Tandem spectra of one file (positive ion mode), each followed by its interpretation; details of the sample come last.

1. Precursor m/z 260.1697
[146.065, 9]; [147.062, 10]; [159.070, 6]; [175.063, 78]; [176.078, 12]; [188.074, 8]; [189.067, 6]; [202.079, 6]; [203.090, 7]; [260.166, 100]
Likely calcium adduct ion: CaC15H26N+. A better scan would help confirm this. Retention 6.5 min.

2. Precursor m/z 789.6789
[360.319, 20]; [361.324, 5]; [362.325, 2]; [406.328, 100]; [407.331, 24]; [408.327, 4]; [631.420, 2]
Best ion formula, uncertain: C46H90N2NaO6+. A better scan would help confirm this. Retention 6.5 min.
Annotated peaks: 360.319 = C22H43NNaO+
Structure candidates for C23H45NO3 [2M+Na]+, most likely first: Serinolamide A, CCCCCCCCCCCCCC=CCCC(=O)N(C)C(CO)COC, p=15%; none of these, p=85%

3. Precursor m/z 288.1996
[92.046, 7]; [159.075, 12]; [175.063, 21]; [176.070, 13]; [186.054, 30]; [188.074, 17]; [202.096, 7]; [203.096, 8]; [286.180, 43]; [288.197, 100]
Best ion formula, uncertain: C18H26NO2+. A better scan would help confirm this. Retention 6.6 min.

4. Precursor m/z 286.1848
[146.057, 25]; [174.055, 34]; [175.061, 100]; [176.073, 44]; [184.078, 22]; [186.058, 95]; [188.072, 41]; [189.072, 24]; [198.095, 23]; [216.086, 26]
Likely calcium adduct ion: CaC15H29NNa+. A better scan would help confirm this. Retention 6.8 min.

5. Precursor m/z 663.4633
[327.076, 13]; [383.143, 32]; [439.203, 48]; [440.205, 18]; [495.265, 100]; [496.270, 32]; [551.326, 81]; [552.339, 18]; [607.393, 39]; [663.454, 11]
Likely Tris(2,4-di-tert-butylphenyl)phosphate, CC(C)(C)c1ccc(OP(=O)(Oc2ccc(C(C)(C)C)cc2C(C)(C)C)Oc2ccc(C(C)(C)C)cc2C(C)(C)C)c(C(C)(C)C)c1 (C42H63O4P, [M+H]+). Likely class: Organic phosphoric acids and derivatives. Retention 7.0 min.
Annotated peaks: 663.454 = C42H64O4P+ (precursor); 607.393 = C38H56O4P+ (loss of C4H8); 551.326 = C34H48O4P+; 495.265 = C30H40O4P+; 439.203 = C26H32O4P+; 383.143 = C22H24O4P+; 327.076 = C18H16O4P+
Structure candidates for C42H63O4P [M+H]+, most likely first: Tris(2,4-di-tert-butylphenyl)phosphate, CC(C)(C)c1ccc(OP(=O)(Oc2ccc(C(C)(C)C)cc2C(C)(C)C)Oc2ccc(C(C)(C)C)cc2C(C)(C)C)c(C(C)(C)C)c1, p=83%; none of these, p=17%

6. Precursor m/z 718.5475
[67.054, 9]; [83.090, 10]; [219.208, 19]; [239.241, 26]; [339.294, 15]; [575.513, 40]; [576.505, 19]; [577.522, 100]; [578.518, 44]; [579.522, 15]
A weak lead: PE 34:1, C39H76NO8P, [M+H]+. A better scan would help confirm this. Retention 7.0 min.
Annotated peaks: 578.518 = C36H68NO4+; 577.522 = C37H69O4+; 576.505 = C33H71NO4P+; 575.513 = C34H72O4P+; 219.208 = C16H27+; 67.054 = C5H7+

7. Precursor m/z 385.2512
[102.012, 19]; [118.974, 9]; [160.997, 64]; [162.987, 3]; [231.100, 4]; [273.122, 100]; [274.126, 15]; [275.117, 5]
Likely formula C19H36N4S2 ([M+H]+, ion C19H37N4S2+). Retention 7.2 min.
Annotated peaks: 273.122 = C11H21N4S2+; 118.974 = C2H3N2S2+
Structure candidates for C19H36N4S2 [M+H]+, most likely first: 6-(dioctylamino)-1H-1,3,5-triazine-2,4-dithione, CCCCCCCCN(CCCCCCCC)c1nc(=S)[nH]c(=S)[nH]1, p=10%; 6-[bis(2-ethylhexyl)amino]-1H-1,3,5-triazine-2,4-dithione, CCCCC(CC)CN(CC(CC)CCCC)c1nc(=S)[nH]c(=S)[nH]1, p=6%; none of these, p=84%

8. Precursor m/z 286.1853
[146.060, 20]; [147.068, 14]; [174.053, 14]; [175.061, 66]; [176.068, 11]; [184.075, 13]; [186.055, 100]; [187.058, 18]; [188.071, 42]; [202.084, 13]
Likely calcium adduct ion: CaC17H28N+. Retention 7.3 min.

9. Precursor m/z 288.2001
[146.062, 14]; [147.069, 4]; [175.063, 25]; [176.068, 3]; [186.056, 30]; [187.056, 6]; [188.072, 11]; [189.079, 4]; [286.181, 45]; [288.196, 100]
Likely calcium adduct ion: CaC17H30N+. Retention 7.3 min.

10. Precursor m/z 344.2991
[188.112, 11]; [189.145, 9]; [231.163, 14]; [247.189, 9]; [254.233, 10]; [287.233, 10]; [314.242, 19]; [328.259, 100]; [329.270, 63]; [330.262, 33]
Best ion formula, uncertain: C23H38NO+. A better scan would help confirm this. Retention 7.3 min.

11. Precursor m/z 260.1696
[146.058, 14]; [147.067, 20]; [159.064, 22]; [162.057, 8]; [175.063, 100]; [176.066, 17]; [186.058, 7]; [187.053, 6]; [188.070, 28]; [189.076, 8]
Likely calcium adduct ion: CaC15H26N+. A better scan would help confirm this. Retention 7.4 min.

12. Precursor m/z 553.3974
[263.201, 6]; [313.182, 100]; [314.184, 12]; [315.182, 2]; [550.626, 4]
Likely formula C30H58O5S ([M+Na]+, ion C30H58NaO5S+). Retention 7.6 min.
Structure candidates for C30H58O5S [M+Na]+, most likely first: Didodecyl 3,3'-sulphinylbispropionate, CCCCCCCCCCCCOC(=O)CC[S+]([O-])CCC(=O)OCCCCCCCCCCCC, p=37%; none of these, p=63%

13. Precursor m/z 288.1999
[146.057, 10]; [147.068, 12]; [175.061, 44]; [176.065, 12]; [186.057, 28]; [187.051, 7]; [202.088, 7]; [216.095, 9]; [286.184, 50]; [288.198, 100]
Best ion formula, uncertain: C18H26NO2+. A better scan would help confirm this. Retention 7.9 min.

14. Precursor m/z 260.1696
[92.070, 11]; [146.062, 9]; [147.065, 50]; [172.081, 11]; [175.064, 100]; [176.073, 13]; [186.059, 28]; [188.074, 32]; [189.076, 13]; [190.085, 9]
Likely calcium adduct ion: CaC15H26N+. A better scan would help confirm this. Retention 8.2 min.

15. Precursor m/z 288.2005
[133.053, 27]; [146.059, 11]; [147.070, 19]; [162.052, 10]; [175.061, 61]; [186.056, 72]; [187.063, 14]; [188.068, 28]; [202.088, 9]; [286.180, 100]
Likely calcium adduct ion: CaC17H30N+. Retention 8.3 min.

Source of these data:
Species: Pseudomonas aeruginosa
Mass spectrometer: microTOF LC
Preparation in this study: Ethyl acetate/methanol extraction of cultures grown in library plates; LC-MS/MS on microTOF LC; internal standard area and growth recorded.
Extract: ethyl acetate/methanol
Strain: PA14
Genotype: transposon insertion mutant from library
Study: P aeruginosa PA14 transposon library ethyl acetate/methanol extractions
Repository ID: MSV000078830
